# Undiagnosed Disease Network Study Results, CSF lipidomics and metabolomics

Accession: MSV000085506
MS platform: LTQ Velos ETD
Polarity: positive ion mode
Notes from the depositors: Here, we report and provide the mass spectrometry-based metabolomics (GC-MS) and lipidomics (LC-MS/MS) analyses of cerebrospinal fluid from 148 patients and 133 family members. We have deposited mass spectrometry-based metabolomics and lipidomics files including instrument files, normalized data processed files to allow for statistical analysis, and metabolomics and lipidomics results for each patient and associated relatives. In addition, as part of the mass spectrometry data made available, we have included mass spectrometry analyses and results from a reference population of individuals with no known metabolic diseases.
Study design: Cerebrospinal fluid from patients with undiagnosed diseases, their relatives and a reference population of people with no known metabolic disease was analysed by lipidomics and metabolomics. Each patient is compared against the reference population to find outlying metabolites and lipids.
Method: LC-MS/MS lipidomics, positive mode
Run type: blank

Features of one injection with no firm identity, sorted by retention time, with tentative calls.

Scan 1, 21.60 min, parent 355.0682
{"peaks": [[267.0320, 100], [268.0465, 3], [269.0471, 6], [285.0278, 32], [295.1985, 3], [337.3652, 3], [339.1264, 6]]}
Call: Likely siloxane background ion. A better scan would help confirm this. Confidence 0.93.

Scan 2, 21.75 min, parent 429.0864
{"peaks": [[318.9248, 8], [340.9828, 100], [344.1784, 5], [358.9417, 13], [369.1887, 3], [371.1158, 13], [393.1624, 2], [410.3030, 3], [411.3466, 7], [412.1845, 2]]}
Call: Likely siloxane background ion. A better scan would help confirm this. Confidence 0.93.

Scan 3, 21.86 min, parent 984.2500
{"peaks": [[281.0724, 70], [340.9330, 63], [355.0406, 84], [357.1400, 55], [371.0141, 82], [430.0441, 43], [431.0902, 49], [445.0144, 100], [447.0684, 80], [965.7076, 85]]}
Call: Likely siloxane background ion. A better scan would help confirm this. Confidence 0.87.

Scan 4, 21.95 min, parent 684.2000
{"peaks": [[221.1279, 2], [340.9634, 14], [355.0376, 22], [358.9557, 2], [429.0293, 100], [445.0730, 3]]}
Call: Likely siloxane background ion. A better scan would help confirm this. Confidence 0.93.

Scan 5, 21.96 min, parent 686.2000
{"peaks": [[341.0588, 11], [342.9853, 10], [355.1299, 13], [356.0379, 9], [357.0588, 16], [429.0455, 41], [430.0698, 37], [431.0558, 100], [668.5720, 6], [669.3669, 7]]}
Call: Likely siloxane background ion. A better scan would help confirm this. Confidence 0.93.

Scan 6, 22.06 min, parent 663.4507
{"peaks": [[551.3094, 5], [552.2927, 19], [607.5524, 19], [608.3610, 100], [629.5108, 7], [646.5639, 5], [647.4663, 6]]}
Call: Composition C42H64O4P+; not identified further. A better scan would help confirm this. Much of the strong signal is not assigned to this ion.

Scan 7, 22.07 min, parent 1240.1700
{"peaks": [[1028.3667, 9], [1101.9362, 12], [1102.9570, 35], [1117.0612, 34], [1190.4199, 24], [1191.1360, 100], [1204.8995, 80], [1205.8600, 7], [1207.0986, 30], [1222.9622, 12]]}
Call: Tentative composition C76H152N4NaO6+. Another ion of the same compound would help confirm this. Much of the strong signal is not assigned to this ion.

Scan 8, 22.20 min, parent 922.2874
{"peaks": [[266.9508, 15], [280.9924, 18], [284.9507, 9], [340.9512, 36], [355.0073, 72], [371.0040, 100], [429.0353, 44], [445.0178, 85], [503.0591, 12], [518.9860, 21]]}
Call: Likely siloxane background ion. A better scan would help confirm this. Confidence 0.93.

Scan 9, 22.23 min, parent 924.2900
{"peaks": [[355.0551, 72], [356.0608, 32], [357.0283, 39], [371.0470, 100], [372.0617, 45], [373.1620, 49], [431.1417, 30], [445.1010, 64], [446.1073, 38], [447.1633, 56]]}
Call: Likely siloxane background ion. A better scan would help confirm this. Confidence 0.93.

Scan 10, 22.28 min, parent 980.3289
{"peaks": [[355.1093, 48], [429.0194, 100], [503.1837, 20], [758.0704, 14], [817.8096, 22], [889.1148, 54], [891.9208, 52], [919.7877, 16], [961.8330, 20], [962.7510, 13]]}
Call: Likely siloxane background ion. A better scan would help confirm this. Confidence 0.93.

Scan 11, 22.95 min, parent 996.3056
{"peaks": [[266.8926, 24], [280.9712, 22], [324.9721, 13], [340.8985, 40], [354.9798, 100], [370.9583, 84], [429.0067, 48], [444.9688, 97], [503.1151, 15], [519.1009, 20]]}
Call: Likely siloxane background ion. A better scan would help confirm this. Confidence 0.93.

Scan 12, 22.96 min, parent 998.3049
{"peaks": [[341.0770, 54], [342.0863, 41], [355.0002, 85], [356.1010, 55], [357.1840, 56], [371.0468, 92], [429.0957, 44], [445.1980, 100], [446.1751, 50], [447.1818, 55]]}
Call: Likely siloxane background ion. A better scan would help confirm this. Confidence 0.89.

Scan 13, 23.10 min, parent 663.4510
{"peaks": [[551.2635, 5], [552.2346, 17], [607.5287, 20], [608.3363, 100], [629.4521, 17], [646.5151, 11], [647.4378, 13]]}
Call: Composition C42H64O4P+; not identified further. A better scan would help confirm this. Much of the strong signal is not assigned to this ion.

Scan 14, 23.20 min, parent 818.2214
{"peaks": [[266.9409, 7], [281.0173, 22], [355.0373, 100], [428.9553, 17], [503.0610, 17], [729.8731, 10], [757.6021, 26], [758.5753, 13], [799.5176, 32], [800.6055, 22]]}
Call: Likely siloxane background ion. A better scan would help confirm this. Confidence 0.93.

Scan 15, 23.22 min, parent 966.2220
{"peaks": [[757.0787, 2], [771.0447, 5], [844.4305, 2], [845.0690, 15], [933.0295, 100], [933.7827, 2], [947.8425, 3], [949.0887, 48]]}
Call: Likely siloxane background ion. A better scan would help confirm this. Confidence 0.93.
